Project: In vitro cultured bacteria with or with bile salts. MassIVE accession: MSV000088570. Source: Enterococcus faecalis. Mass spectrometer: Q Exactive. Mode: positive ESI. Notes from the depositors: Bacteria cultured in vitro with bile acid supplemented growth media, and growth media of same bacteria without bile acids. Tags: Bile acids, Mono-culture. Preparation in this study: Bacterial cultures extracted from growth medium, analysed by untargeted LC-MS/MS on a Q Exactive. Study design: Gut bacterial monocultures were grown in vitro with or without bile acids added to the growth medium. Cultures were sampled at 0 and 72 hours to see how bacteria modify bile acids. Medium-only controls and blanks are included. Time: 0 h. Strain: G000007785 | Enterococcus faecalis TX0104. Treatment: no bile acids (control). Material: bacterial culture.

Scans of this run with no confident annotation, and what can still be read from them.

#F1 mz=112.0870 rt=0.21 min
68.050/24
83.060/71 C4H7N2+
95.060/1000 C5H7N2+
96.064/58
112.087/325 C5H10N3+ (precursor)
Annotation: [M+H]+ of C5H9N3; best candidate, uncertain: Histamine, NCCc1c[nH]cn1.
Structure candidates for C5H9N3 [M+H]+, most likely first: 0.53 Histamine, NCCc1c[nH]cn1; 0.47 something else

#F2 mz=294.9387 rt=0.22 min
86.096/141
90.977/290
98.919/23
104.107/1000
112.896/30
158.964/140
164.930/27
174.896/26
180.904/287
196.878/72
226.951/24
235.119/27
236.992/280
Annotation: Reads as inorganic or metal-containing ion. A better scan would help confirm this.

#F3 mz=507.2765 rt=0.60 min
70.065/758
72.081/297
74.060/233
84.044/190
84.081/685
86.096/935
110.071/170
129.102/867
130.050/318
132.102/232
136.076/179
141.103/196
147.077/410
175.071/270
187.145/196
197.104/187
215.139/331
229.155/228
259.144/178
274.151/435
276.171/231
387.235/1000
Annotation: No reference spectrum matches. No confident formula. Low-mass fragments fit 147.077 C5H11N2O3+, 141.103 C7H13N2O+, 136.076 C8H10NO+, 132.102 C6H14NO2+, 130.050 C5H8NO3+, 110.071 C5H8N3+, 86.096 C5H12N+, 84.081 C5H10N+, 84.044 C4H6NO+, 74.060 C3H8NO+, 72.081 C4H10N+, 70.065 C4H8N+. Possible markers: 136.076 (tyrosine immonium), 110.071 (histidine immonium), 86.096 (leucine or isoleucine immonium).

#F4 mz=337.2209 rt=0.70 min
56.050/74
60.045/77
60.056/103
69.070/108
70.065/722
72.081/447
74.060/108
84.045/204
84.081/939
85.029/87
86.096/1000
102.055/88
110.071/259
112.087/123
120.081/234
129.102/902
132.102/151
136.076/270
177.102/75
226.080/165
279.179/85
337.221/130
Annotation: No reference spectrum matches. No confident formula. Low-mass fragments fit 136.076 C8H10NO+, 132.102 C6H14NO2+, 120.081 C8H10N+, 112.087 C5H10N3+, 110.071 C5H8N3+, 102.055 C4H8NO2+, 86.096 C5H12N+, 85.029 C4H5O2+, 84.081 C5H10N+, 84.045 C4H6NO+, 74.060 C3H8NO+, 72.081 C4H10N+, 70.065 C4H8N+, 69.070 C5H9+, 60.045 C2H6NO+, 56.050 C3H6N+. Possible markers: 136.076 (tyrosine immonium), 120.081 (phenylalanine immonium), 110.071 (histidine immonium).

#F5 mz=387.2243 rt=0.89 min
70.065/888 C4H8N+
72.081/641 C4H10N+
74.060/99 C3H8NO+
84.044/177 C4H6NO+
84.081/611 C5H10N+
86.096/1000 C5H12N+
110.071/154 C5H8N3+
112.087/95 C5H10N3+
115.087/112 C5H11N2O+
118.086/70 C5H12NO2+
127.087/111 C6H11N2O+
129.066/77 C5H9N2O2+
129.102/537
143.118/113 C7H15N2O+
155.082/278 C7H11N2O2+
171.113/84 C8H15N2O2+
201.124/81 C9H17N2O3+
203.103/135 C8H15N2O4+
217.118/137 C9H17N2O4+
268.166/79 C13H22N3O3+
274.140/76 C11H20N3O5+
276.166/71
Annotation: Ion formula probably C17H31N4O6+.

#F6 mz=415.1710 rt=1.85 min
70.065/304 C4H8N+
72.081/484 C4H10N+
84.044/63 C4H6NO+
84.081/117 C5H10N+
86.096/1000 C5H12N+
102.055/106 C4H8NO2+
120.081/124 C8H10N+
129.102/736
157.097/294 C7H13N2O2+
157.133/278 C8H17N2O+
166.086/170 C9H12NO2+
175.108/97 C7H15N2O3+
185.129/350 C9H17N2O2+
228.134/61
229.154/175 C11H21N2O3+
232.129/76
242.150/356
253.118/110 C12H17N2O4+
277.118/85 C14H17N2O4+
295.128/56 C14H19N2O5+
313.223/227
341.218/73
Annotation: Ion formula probably C18H27N2O9+.

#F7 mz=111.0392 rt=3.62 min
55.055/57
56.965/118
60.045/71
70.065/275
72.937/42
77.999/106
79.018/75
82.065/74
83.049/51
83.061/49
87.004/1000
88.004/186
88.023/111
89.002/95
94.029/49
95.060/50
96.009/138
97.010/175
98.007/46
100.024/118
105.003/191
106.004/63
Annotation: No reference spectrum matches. No confident formula. Low-mass fragments fit 60.045 C2H6NO+.
